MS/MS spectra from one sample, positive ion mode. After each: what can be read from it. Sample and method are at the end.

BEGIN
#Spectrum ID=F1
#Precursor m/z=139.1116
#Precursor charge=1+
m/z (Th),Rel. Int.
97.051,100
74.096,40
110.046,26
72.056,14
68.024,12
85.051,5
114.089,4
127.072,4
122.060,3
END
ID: Tentative composition C9H15O+. A better scan would help confirm this. It comes off at 0.3 min.

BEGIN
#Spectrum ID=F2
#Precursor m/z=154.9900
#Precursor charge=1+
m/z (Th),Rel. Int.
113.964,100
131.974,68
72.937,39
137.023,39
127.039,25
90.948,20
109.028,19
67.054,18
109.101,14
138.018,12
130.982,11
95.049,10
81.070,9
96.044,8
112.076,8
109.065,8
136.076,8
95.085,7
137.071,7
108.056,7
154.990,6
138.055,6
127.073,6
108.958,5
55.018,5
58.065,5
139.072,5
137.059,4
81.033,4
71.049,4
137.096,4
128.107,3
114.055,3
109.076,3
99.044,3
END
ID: Likely iron adduct ion: FeC4H7N2O+. It comes off at 0.4 min.

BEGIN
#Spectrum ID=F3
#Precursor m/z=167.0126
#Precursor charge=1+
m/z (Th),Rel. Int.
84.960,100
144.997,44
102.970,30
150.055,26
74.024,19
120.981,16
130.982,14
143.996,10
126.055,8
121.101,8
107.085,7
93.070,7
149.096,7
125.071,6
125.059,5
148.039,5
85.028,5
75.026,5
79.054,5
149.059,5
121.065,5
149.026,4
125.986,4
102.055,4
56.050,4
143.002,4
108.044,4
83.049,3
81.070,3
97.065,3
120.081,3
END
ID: Reads as inorganic or metal-containing ion. A better scan would help confirm this. It comes off at 0.3 min.

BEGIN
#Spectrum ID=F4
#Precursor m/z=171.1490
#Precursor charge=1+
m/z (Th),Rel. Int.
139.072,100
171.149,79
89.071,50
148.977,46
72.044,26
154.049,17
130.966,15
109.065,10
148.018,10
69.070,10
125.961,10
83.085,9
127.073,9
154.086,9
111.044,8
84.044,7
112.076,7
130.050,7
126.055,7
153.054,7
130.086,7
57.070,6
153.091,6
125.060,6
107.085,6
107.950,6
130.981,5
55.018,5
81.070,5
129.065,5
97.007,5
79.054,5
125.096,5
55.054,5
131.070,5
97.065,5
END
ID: The ion is C9H19N2O+. A better scan would help confirm this. It comes off at 0.4 min.

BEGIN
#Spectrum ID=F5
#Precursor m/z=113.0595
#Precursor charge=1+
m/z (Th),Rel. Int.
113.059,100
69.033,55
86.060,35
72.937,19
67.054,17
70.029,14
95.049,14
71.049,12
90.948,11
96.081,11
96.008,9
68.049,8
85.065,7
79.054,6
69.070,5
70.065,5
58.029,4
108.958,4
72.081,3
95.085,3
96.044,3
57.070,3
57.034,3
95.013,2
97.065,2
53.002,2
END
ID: The ion is C6H9O2+. It comes off at 0.4 min.

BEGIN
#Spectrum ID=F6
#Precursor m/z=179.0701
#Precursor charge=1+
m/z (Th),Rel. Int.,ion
179.070,100,precursor
119.049,42,C8H7O+ loss of C2H4O2
161.059,37,C10H9O2+ loss of H2O
133.065,27,C9H9O+ loss of CH2O2
162.091,25,
105.070,20,C8H9+ loss of C2H2O3
95.049,17,C6H7O+ loss of C4H4O2
135.044,17,C8H7O2+ loss of C2H4O
58.065,17,
91.054,11,C7H7+ loss of C3H4O3
57.034,9,C3H5O+ loss of C7H6O2
137.060,9,C8H9O2+ loss of C2H2O
120.044,8,
151.075,8,C9H11O2+ loss of CO
107.049,8,C7H7O+ loss of C3H4O2
56.965,7,
123.044,6,C7H7O2+ loss of C3H4O
120.052,5,
79.054,5,C6H7+ loss of C4H4O3
136.075,4,
55.018,4,C3H3O+ loss of C7H8O2
121.065,4,C8H9O+ loss of C2H2O2
81.070,4,C6H9+ loss of C4H2O3
109.065,4,C7H9O+ loss of C3H2O2
123.007,3,
138.054,3,
139.073,3,
134.096,3,
150.091,3,
111.044,3,C6H7O2+ loss of C4H4O
155.975,3,
133.101,3,
69.034,3,C4H5O+ loss of C6H6O2
115.054,3,C9H7+ loss of CH2O2 + H2O
160.039,3,
109.028,3,C6H5O2+ loss of C4H6O
END
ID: C10H11O3+; most likely C10H10O3 as [M+H]+. No structure assigned. It comes off at 0.5 min.

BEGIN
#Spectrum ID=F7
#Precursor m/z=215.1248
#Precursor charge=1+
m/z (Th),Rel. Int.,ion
139.072,100,
151.072,73,
215.125,48,precursor
183.099,14,C6H11N6O+ loss of CH4O
116.107,10,
153.088,6,
76.076,6,C3H10NO+ loss of C4H5N5O
171.099,4,
END
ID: Tentatively 2-N,4-N-bis(methoxymethyl)-1,3,5-triazine-2,4,6-triamine, COCNc1nc(N)nc(NCOC)n1 (C7H14N6O2, [M+H]+). It comes off at 0.5 min.
Ranked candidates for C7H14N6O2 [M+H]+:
  2-N,4-N-bis(methoxymethyl)-1,3,5-triazine-2,4,6-triamine, COCNc1nc(N)nc(NCOC)n1, p=0.67
  2-N,2-N-bis(methoxymethyl)-1,3,5-triazine-2,4,6-triamine, COCN(COC)c1nc(N)nc(N)n1, p=0.10
  none of these, p=0.23

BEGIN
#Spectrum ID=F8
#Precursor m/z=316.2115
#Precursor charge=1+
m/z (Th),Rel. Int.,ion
316.211,100,precursor
216.123,59,C10H18NO4+ loss of C6H12O
102.091,18,C5H12NO+
176.092,15,C7H14NO4+ loss of C9H16O
159.065,10,C7H11O4+ loss of C9H19NO
123.117,7,C9H15+ loss of C7H15NO5
217.126,4,
85.065,3,C5H9O+
84.081,3,C5H10N+
81.070,3,C6H9+
115.039,3,C5H7O3+
116.107,2,C6H14NO+
118.086,2,
END
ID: Tentatively COC(=O)CCC(=O)OCCN1C(C)(C)CC(O)CC1(C)C (C16H29NO5, [M+H]+). It comes off at 0.5 min.
Ranked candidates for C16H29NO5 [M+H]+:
  COC(=O)CCC(=O)OCCN1C(C)(C)CC(O)CC1(C)C, p=0.64
  C=C(CC(=O)OC)OOCCN1C(C)(C)CC(O)CC1(C)C, p=0.06
  COC(=O)CCC(=O)OCCN1C(C)(C)CCC(O)C1(C)C, p=0.03
  none of these, p=0.27

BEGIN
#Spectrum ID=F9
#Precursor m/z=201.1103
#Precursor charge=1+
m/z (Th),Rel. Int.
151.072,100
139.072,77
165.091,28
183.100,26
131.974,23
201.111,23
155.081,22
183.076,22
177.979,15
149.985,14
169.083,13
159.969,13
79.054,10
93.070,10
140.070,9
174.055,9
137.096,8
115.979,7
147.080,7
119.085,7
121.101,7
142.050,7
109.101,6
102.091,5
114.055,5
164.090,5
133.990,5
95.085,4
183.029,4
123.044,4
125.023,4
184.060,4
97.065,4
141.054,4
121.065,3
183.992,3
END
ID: C10H17O4+; most likely C10H16O4 as [M+H]+. No structure assigned. Some main peaks are unassigned, so the spectrum may be mixed. It comes off at 0.5 min.

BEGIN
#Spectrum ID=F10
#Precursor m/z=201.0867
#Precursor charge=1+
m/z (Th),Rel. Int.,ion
155.081,100,C7H11N2O2+ loss of CH2O2
183.076,80,C8H11N2O3+ loss of H2O
139.072,47,
139.086,24,C7H11N2O+ loss of CH2O3
140.070,22,C7H10NO2+ loss of CH3NO2
165.091,11,
131.974,9,
151.072,9,
174.055,8,
183.100,7,
127.086,7,C6H11N2O+ loss of C2H2O3
184.060,7,C8H10NO4+ loss of NH3
157.097,7,C7H13N2O2+ loss of CO2
201.087,7,precursor
86.060,6,C4H8NO+ loss of C4H5NO3
149.985,6,
177.979,6,
159.969,5,
79.054,5,C6H7+ loss of C2H6N2O4
156.085,4,
184.079,4,
93.070,4,
137.096,4,
119.085,3,
END
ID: C8H13N2O4+; most likely C8H12N2O4 as [M+H]+. No structure assigned. It comes off at 0.5 min.

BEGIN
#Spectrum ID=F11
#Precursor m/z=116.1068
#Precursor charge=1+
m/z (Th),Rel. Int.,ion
116.107,100,precursor
84.044,52,
57.070,26,C4H9+ loss of C2H5NO
56.050,26,C3H6N+ loss of C3H8O
71.049,15,C4H7O+ loss of C2H7N
70.065,14,C4H8N+ loss of C2H6O
57.034,10,C3H5O+ loss of C3H9N
99.044,8,
98.096,6,C6H12N+ loss of H2O
74.060,6,C3H8NO+ loss of C3H6
98.060,4,
69.070,4,C5H9+ loss of CH5NO
88.075,2,C4H10NO+ loss of C2H4
61.029,2,
87.068,2,
85.048,2,
72.044,2,
100.112,2,
END
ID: The ion is C6H14NO+. It comes off at 0.4 min.

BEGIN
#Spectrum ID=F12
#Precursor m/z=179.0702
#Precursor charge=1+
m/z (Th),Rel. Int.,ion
179.070,100,precursor
161.060,34,C10H9O2+ loss of H2O
157.018,33,
133.065,27,C9H9O+ loss of CH2O2
105.070,19,C8H9+ loss of C2H2O3
95.049,13,C6H7O+ loss of C4H4O2
135.044,12,C8H7O2+ loss of C2H4O
57.034,11,C3H5O+ loss of C7H6O2
120.044,10,
151.075,8,C9H11O2+ loss of CO
137.060,8,C8H9O2+ loss of C2H2O
107.049,6,C7H7O+ loss of C3H4O2
119.049,6,C8H7O+ loss of C2H4O2
79.054,6,C6H7+ loss of C4H4O3
85.028,6,C4H5O2+ loss of C6H6O
91.054,5,C7H7+ loss of C3H4O3
133.101,5,
123.044,5,C7H7O2+ loss of C3H4O
162.091,5,
55.018,5,C3H3O+ loss of C7H8O2
150.091,4,
56.965,4,
155.975,4,
69.034,4,C4H5O+ loss of C6H6O2
95.085,4,C7H11+ loss of C3O3
139.073,4,
136.076,4,
109.065,4,C7H9O+ loss of C3H2O2
161.026,4,
119.086,4,
81.070,3,C6H9+ loss of C4H2O3
147.044,3,C9H7O2+ loss of CH4O
115.054,3,C9H7+ loss of CH2O2 + H2O
81.034,3,C5H5O+ loss of C5H6O2
138.054,3,
97.028,3,C5H5O2+ loss of C5H6O
END
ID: C10H11O3+; most likely C10H10O3 as [M+H]+. No structure assigned. It comes off at 0.3 min.

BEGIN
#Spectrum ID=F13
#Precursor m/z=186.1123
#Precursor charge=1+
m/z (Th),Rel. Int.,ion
57.070,100,C4H9+ loss of C5H7NO3
102.091,92,C5H12NO+ loss of C4H4O2
102.055,88,C4H8NO2+ loss of C5H8O
85.028,62,C4H5O2+ loss of C5H11NO
81.033,48,C5H5O+ loss of C4H11NO2
146.961,43,
128.951,39,
109.028,32,C6H5O2+ loss of C3H11NO
186.112,31,precursor
69.033,31,C4H5O+ loss of C5H11NO2
127.039,30,C6H7O3+ loss of C3H9N
140.070,26,C7H10NO2+ loss of C2H6O
144.997,20,
169.061,19,
81.070,16,C6H9+ loss of C3H7NO3
121.101,14,
70.065,14,C4H8N+ loss of C5H8O3
104.107,14,C5H14NO+ loss of C4H2O2
126.055,13,C6H8NO2+ loss of C3H8O
109.101,13,C8H13+ loss of CH3NO3
85.065,12,C5H9O+ loss of C4H7NO2
138.055,12,C7H8NO2+ loss of C2H8O
116.070,12,C5H10NO2+ loss of C4H6O
97.028,10,C5H5O2+ loss of C4H11NO
67.054,10,C5H7+ loss of C4H9NO3
99.044,9,C5H7O2+ loss of C4H9NO
144.065,8,C6H10NO3+ loss of C3H6
167.107,8,
127.050,7,
99.055,7,
53.039,7,C4H5+ loss of C5H11NO3
84.044,6,C4H6NO+ loss of C5H10O2
149.071,6,
123.117,6,
93.070,6,C7H9+ loss of C2H7NO3
168.064,6,
END
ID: C9H16NO3+; most likely C9H15NO3 as [M+H]+. No structure assigned. It comes off at 0.3 min.
Ranked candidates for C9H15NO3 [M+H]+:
  CC(=O)CC(=O)NC(=O)CC(C)C (in silico), p=0.07
  2-methyl-N-(3-oxobutanoyl)butanamide, CCC(C)C(=O)NC(=O)CC(C)=O, p=0.06
  N-(3-oxobutanoyl)pentanamide, CCCCC(=O)NC(=O)CC(C)=O, p=0.04
  none of these, p=0.83

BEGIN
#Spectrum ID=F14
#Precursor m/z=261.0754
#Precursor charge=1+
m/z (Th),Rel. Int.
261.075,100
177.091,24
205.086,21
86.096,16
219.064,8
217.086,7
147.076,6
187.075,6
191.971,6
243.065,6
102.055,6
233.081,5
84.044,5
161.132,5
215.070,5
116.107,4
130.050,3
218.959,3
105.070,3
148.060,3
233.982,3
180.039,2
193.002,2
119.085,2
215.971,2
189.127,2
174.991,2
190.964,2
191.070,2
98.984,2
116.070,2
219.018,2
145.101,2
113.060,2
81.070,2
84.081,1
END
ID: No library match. No confident formula. Mass differences fit H2O to 243.065, C2H2O to 219.064, CO2 to 217.086, C2H2O3 to 187.075. Fragments with one fitting formula: 147.076 C5H11N2O3+, 130.050 C5H8NO3+, 119.085 C9H11+, 116.107 C6H14NO+, 116.070 C5H10NO2+, 113.060 C6H9O2+, 105.070 C8H9+, 102.055 C4H8NO2+, 86.096 C5H12N+, 84.081 C5H10N+, 84.044 C4H6NO+, 81.070 C6H9+. Possible markers: 86.096 (leucine or isoleucine immonium), 84.044 (glutamate or glutamine fragment). It comes off at 0.4 min.

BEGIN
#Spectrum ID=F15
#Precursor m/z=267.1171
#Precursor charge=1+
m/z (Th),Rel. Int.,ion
205.080,100,C6H10N6NaO+ loss of C2H6O2
136.062,26,C5H6N5+ loss of C3H10NNaO3
237.107,12,C7H14N6NaO2+ loss of CH2O
123.044,7,
217.002,6,
267.116,4,precursor
165.054,4,
226.985,4,
173.054,3,
206.084,3,
END
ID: C8H16N6NaO3+; most likely C8H16N6O3 as [M+Na]+. No structure assigned. It comes off at 0.6 min.
Ranked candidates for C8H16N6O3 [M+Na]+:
  COCN(COC)c1nc(N)nc(NCO)n1, p=0.47
  COCNc1nc(NCO)nc(NCOC)n1, p=0.10
  COCNc1nc(N)nc(N(CO)COC)n1, p=0.05
  none of these, p=0.38

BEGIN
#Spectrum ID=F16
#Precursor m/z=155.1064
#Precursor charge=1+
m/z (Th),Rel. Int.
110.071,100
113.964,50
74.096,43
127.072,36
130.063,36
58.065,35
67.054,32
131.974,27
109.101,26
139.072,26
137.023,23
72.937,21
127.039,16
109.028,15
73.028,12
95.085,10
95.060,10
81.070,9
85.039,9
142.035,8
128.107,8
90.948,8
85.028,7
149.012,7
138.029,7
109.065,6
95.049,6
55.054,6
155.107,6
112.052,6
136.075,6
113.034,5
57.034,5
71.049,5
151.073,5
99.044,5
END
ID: Tentative composition C9H15O2+. A better scan would help confirm this. Some main peaks are unassigned, so the spectrum may be mixed. It comes off at 0.3 min.

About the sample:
Source: Alternaria
Acquired on: Q Exactive
Method: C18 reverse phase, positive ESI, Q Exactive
Material: fungal culture extract
Extract: ethyl acetate
Time: 3 weeks
Dataset: Chemical and Genetic Fungal Diversity
